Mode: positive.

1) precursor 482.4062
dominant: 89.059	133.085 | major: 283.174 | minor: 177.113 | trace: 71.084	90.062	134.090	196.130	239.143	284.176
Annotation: Likely formula C25H52O7 ([M+NH4]+, ion C25H56NO7+). Class: Organooxygen compounds. RT 16.5 min.
Annotated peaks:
  283.174 C12H27O7+
Structure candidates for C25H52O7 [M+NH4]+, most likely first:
  CCCCCCCCCCCCCOCCOCCOCCOCCOCCOCCO 27%
  CCCCCCCCCCCC(C)OCCOCCOCCOCCOCCOCCO (in silico) 8%
  none of these 65%

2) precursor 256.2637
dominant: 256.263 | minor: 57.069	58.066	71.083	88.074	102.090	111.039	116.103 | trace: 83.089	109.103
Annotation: Fragments with one fitting formula: 58.066 C3H8N+. RT 17.3 min.

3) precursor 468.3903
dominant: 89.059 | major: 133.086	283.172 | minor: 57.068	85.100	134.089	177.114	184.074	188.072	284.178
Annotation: Likely formula C24H50O7 ([M+NH4]+, ion C24H54NO7+). Class: Organooxygen compounds. RT 15.9 min.
Annotated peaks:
  85.100 C6H13+
Structure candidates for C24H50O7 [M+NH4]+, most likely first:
  Hexaethylene glycol monododecyl ether, CCCCCCCCCCCCOCCOCCOCCOCCOCCOCCO 19%
  CCCCCCCCCCC(C)OCCOCCOCCOCCOCCOCCO (in silico) 6%
  CCCCCCCC(CCCC)OCCOCCOCCOCCOCCOCCO 6%
  CCCCCCCCCC(CC)OCCOCCOCCOCCOCCOCCO (in silico) 3%
  none of these 66%

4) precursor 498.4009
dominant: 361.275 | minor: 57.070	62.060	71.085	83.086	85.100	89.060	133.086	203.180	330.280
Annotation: Fragments with one fitting formula: 133.086 C6H13O3+, 89.060 C4H9O2+, 85.100 C6H13+, 83.086 C6H11+, 71.085 C5H11+, 62.060 C2H8NO+, 57.070 C4H9+. RT 15.3 min.

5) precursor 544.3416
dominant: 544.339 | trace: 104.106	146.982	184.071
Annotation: A weak lead: LPC 20:4, C28H50NO7P, [M+H]+. RT 17.7 min.
Annotated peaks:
  104.106 C5H14NO+
  544.339 precursor

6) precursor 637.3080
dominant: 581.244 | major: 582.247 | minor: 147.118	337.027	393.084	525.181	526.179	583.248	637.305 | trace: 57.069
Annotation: Tentative composition C33H51O8P2+. RT 16.1 min.
Annotated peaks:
  57.069 C4H9+
  147.118 C11H15+
  525.181 C25H35O8P2+
  581.244 C29H43O8P2+
  637.305 precursor
Structure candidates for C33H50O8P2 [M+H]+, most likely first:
  CC(C)(C)c1ccc(OP2(=O)OCC3(CO2)COP(=O)(Oc2ccc(C(C)(C)C)cc2C(C)(C)C)OC3)c(C(C)(C)C)c1 48%
  none of these 52%

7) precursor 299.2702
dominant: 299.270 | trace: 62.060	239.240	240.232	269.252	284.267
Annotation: Tentative composition C17H35N2O2+. RT 16.5 min.
Annotated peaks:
  62.060 C2H8NO+
  240.232 C15H30NO+
  299.270 precursor

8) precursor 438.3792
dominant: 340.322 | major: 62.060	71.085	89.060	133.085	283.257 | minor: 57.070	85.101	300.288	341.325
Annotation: Fragments with one fitting formula: 85.101 C6H13+, 71.085 C5H11+, 62.060 C2H8NO+, 57.070 C4H9+. RT 16.0 min.

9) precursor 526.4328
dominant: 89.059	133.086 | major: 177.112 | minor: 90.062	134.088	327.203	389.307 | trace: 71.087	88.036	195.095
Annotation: Likely formula C27H56O8 ([M+NH4]+, ion C27H60NO8+). Class: Organooxygen compounds. This scan alone may not settle the call. RT 16.3 min.
Structure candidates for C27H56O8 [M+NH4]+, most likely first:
  CCCCCCCCCCCCCOCCOCCOCCOCCOCCOCCOCCO 16%
  CCCCCCCCCCCC(C)OCCOCCOCCOCCOCCOCCOCCO (in silico) 5%
  none of these 79%

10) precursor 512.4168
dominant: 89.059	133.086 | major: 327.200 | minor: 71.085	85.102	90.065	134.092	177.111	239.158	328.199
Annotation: Fragments with one fitting formula: 133.086 C6H13O3+, 71.085 C5H11+. RT 15.8 min.

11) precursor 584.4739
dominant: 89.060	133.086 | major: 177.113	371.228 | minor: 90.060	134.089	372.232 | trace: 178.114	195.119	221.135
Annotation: [M+NH4]+ of C30H62O9; a weak lead is CCCCCCCCCCCCCCOCCOCCOCCOCCOCCOCCOCCOCCO or something close to it. Class: Organooxygen compounds. RT 17.2 min.
Annotated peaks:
  89.060 C4H9O2+
  133.086 C6H13O3+
  371.228 C16H35O9+
Structure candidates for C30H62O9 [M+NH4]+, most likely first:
  CCCCCCCCCCCCCCOCCOCCOCCOCCOCCOCCOCCOCCO 58%
  none of these 42%

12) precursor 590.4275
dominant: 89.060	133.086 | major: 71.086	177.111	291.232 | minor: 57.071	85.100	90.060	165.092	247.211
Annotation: Tentatively CCCCCCCCCc1ccc(OCCOCCOCCOCCOCCOCCOCCOCCO)cc1 (C31H56O9, [M+NH4]+). Class: Phenol ethers. This scan alone may not settle the call. RT 15.6 min.
Annotated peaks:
  57.071 C4H9+
  71.086 C5H11+
  165.092 C10H13O2+
  291.232 C19H31O2+
Structure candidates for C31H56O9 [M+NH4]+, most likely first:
  CCCCCCCCCc1ccc(OCCOCCOCCOCCOCCOCCOCCOCCO)cc1 59%
  none of these 41%

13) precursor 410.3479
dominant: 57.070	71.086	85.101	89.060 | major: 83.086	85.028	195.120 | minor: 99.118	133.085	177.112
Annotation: Fragments with one fitting formula: 89.060 C4H9O2+, 85.101 C6H13+, 83.086 C6H11+, 71.086 C5H11+, 57.070 C4H9+. RT 15.3 min.

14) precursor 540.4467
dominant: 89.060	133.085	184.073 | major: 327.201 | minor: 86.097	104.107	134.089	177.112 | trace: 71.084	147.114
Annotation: Fragments with one fitting formula: 104.107 C5H14NO+, 89.060 C4H9O2+, 86.097 C5H12N+. RT 17.2 min.

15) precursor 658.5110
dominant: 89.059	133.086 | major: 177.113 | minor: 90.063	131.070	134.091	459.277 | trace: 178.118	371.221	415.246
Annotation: Fragments with one fitting formula: 133.086 C6H13O3+, 131.070 C6H11O3+, 89.059 C4H9O2+. RT 16.3 min.

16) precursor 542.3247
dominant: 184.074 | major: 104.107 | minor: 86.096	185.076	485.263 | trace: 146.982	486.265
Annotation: Fragments with one fitting formula: 104.107 C5H14NO+, 86.096 C5H12N+. RT 16.4 min.

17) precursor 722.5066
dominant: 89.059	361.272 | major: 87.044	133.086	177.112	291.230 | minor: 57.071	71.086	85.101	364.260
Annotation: [M+NH4]+ of C37H68O12; a weak lead is CCCCCCCCCc1ccc(OCCOCCOCCOCCOCCOCCOCCOCCOCCOCCOCCO)cc1 or something close to it. RT 15.5 min.
Annotated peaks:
  71.086 C5H11+
  85.101 C6H13+
  87.044 C4H7O2+
  89.059 C4H9O2+
  133.086 C6H13O3+
  177.112 C8H17O4+
  364.260 C22H36O4+•
Structure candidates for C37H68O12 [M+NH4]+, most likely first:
  CCCCCCCCCc1ccc(OCCOCCOCCOCCOCCOCCOCCOCCOCCOCCOCCO)cc1 33%
  CCCCCCC(C)(C)c1ccc(OCCOCCOCCOCCOCCOCCOCCOCCOCCOCCOCCO)cc1 9%
  CCC(C)CCC(CC)c1ccc(OCCOCCOCCOCCOCCOCCOCCOCCOCCOCCOCCO)cc1 4%
  none of these 54%

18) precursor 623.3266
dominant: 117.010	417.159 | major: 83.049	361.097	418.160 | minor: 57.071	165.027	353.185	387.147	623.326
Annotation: Fragments with one fitting formula: 83.049 C5H7O+. RT 17.7 min.

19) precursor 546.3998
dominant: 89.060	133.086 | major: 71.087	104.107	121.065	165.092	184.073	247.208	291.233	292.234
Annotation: Fragments with one fitting formula: 133.086 C6H13O3+, 121.065 C8H9O+, 104.107 C5H14NO+, 89.060 C4H9O2+. RT 15.6 min.

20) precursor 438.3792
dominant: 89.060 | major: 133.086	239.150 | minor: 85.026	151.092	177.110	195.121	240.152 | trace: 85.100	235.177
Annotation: Likely formula C23H48O6 ([M+NH4]+, ion C23H52NO6+). Class: Organooxygen compounds. RT 16.5 min.
Annotated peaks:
  239.150 C10H23O6+
Structure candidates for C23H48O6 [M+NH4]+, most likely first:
  2-[2-[2-[2-(2-tridecoxyethoxy)ethoxy]ethoxy]ethoxy]ethanol, CCCCCCCCCCCCCOCCOCCOCCOCCOCCO 13%
  CCCCCCCCCCCC(C)OCCOCCOCCOCCOCCO (in silico) 8%
  CCCCCCCC(CCCCC)OCCOCCOCCOCCOCCO 3%
  none of these 76%

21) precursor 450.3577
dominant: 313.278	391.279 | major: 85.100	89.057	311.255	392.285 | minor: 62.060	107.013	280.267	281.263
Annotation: Fragments with one fitting formula: 62.060 C2H8NO+. RT 16.7 min.

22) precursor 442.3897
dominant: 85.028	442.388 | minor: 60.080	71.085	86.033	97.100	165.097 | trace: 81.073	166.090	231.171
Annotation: Candidate ion formulas, none certain: C26H52NO4+, score 0.28. Fragments with one fitting formula: 85.028 C4H5O2+, 71.085 C5H11+. RT 17.5 min.

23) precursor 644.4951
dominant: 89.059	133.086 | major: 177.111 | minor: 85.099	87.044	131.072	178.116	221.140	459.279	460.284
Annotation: Likely formula C32H66O11 ([M+NH4]+, ion C32H70NO11+). Class: Organooxygen compounds. RT 15.8 min.
Annotated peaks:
  87.044 C4H7O2+
  89.059 C4H9O2+
  133.086 C6H13O3+
  459.279 C20H43O11+
Structure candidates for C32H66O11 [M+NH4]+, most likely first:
  CCCCCCCCCCCCOCCOCCOCCOCCOCCOCCOCCOCCOCCOCCO 37%
  CC(C)CC(C)CC(CC(C)C)OCCOCCOCCOCCOCCOCCOCCOCCOCCOCCO 6%
  CCCCCCCCCCC(C)OCCOCCOCCOCCOCCOCCOCCOCCOCCOCCO (in silico) 4%
  none of these 53%

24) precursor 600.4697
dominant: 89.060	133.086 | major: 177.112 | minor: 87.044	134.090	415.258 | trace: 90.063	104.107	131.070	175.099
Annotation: Likely Polidocanol, CCCCCCCCCCCCOCCOCCOCCOCCOCCOCCOCCOCCOCCO or a close isomer (C30H62O10, [M+NH4]+). Class: Organooxygen compounds. RT 15.8 min.
Annotated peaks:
  87.044 C4H7O2+
  89.060 C4H9O2+
  131.070 C6H11O3+
  133.086 C6H13O3+
  177.112 C8H17O4+
Structure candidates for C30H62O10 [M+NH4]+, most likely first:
  Polidocanol, CCCCCCCCCCCCOCCOCCOCCOCCOCCOCCOCCOCCOCCO 85%
  none of these 15%

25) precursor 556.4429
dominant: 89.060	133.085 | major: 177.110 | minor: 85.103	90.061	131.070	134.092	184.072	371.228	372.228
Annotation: Likely Octaethylene glycol monododecyl ether, CCCCCCCCCCCCOCCOCCOCCOCCOCCOCCOCCOCCO or a close isomer (C28H58O9, [M+NH4]+). Class: Organooxygen compounds. RT 15.8 min.
Annotated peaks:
  89.060 C4H9O2+
  131.070 C6H11O3+
  133.085 C6H13O3+
  184.072 C9H12O4+•
  371.228 C16H35O9+
Structure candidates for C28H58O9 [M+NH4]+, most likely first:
  Octaethylene glycol monododecyl ether, CCCCCCCCCCCCOCCOCCOCCOCCOCCOCCOCCOCCO 72%
  none of these 28%

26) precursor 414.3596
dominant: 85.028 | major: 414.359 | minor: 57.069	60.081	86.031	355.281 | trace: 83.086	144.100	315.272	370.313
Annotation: Candidate ion formulas, none certain: C24H48NO4+, score 0.58. Assuming C24H48NO4+: main product ions: 85.028 C4H5O2+, 60.081 C3H10N+, 57.069 C4H9+. RT 15.8 min.

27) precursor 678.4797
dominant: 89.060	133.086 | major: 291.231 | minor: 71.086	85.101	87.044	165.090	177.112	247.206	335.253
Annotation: [M+NH4]+ of C35H64O11; a weak lead is CC(C)CCCCCCc1ccc(OCCOCCOCCOCCOCCOCCOCCOCCOCCOCCO)cc1 or something close to it. RT 15.5 min.
Annotated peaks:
  71.086 C5H11+
  85.101 C6H13+
  87.044 C4H7O2+
  89.060 C4H9O2+
  133.086 C6H13O3+
  177.112 C8H17O4+
  247.206 C17H27O+
  291.231 C19H31O2+
Structure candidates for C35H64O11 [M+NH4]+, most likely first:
  CCCCCCCCCc1ccc(OCCOCCOCCOCCOCCOCCOCCOCCOCCOCCO)cc1 29%
  CCCCCCC(C)(C)c1ccc(OCCOCCOCCOCCOCCOCCOCCOCCOCCOCCO)cc1 14%
  CC(C)C(C)CC(C)(C)c1ccc(OCCOCCOCCOCCOCCOCCOCCOCCOCCOCCO)cc1 6%
  CC(C)CCCCCCc1ccc(OCCOCCOCCOCCOCCOCCOCCOCCOCCOCCO)cc1 3%
  none of these 48%

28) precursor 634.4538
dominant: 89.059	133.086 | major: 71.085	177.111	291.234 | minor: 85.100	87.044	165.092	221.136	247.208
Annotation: Tentatively Nonoxynol-9, CCCCCCCCCc1ccc(OCCOCCOCCOCCOCCOCCOCCOCCOCCO)cc1 (C33H60O10, [M+NH4]+). This scan alone may not settle the call. RT 15.5 min.
Annotated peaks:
  71.085 C5H11+
  85.100 C6H13+
  87.044 C4H7O2+
  89.059 C4H9O2+
  133.086 C6H13O3+
  165.092 C10H13O2+
Structure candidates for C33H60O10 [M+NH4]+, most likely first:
  Nonoxynol-9, CCCCCCCCCc1ccc(OCCOCCOCCOCCOCCOCCOCCOCCOCCO)cc1 60%
  CCC(C)CC(C)(CC)c1ccc(OCCOCCOCCOCCOCCOCCOCCOCCOCCO)cc1 4%
  CCCCCCCCCc1ccccc1OCCOCCOCCOCCOCCOCCOCCOCCOCCO 3%
  CCC(C)CCC(CC)c1ccc(OCCOCCOCCOCCOCCOCCOCCOCCOCCO)cc1 3%
  none of these 30%

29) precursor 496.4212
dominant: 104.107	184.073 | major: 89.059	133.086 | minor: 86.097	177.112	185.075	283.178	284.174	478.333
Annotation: Fragments with one fitting formula: 133.086 C6H13O3+, 104.107 C5H14NO+, 89.059 C4H9O2+, 86.097 C5H12N+. RT 17.3 min.

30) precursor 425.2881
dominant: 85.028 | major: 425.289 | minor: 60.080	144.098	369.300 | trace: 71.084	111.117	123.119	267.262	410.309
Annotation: [M+Na]+ of C22H42O6, probably Triethylene glycol bis(2-ethylhexanoate), CCCCC(CC)C(=O)OCCOCCOCCOC(=O)C(CC)CCCC. Another ion of the same compound would help confirm this. RT 16.6 min.
Annotated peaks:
  85.028 C4H5O2+
  425.289 precursor

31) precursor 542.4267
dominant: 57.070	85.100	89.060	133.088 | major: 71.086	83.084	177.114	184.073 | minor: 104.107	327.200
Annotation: Fragments with one fitting formula: 104.107 C5H14NO+, 89.060 C4H9O2+, 71.086 C5H11+, 57.070 C4H9+. RT 15.3 min.

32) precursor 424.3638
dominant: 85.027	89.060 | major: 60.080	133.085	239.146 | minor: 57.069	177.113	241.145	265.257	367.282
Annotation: Tentative composition C22H50NO6+. RT 16.0 min.
Annotated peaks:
  57.069 C4H9+

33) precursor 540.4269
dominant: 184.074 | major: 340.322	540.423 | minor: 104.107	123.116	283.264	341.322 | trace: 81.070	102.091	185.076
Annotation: Candidate ion formulas, none certain: C31H58NO6+, score 0.69. Assuming C31H58NO6+: fragments: 340.322 C21H42NO2+, 283.264 C18H35O2+, 123.116 C9H15+. RT 15.9 min.

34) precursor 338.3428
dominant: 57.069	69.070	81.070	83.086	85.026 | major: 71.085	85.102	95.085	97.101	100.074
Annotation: A weak lead: FA 22:1 amide, C22H43NO, [M+H]+. RT 15.6 min.
Annotated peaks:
  57.069 C4H9+
  69.070 C5H9+
  71.085 C5H11+
  81.070 C6H9+
  83.086 C6H11+
  95.085 C7H11+
  97.101 C7H13+

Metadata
Organism listed for the study: Homo sapiens
Mass spectrometer: 6545 Q-TOF LC/MS
Title: Metabolomics Workbench ST001610 - GNPS Control (DMSO 0.1%; v/v) and 10 uM DRB18 treated A549 lung cancer cells in vitro for 48 hours
Accession: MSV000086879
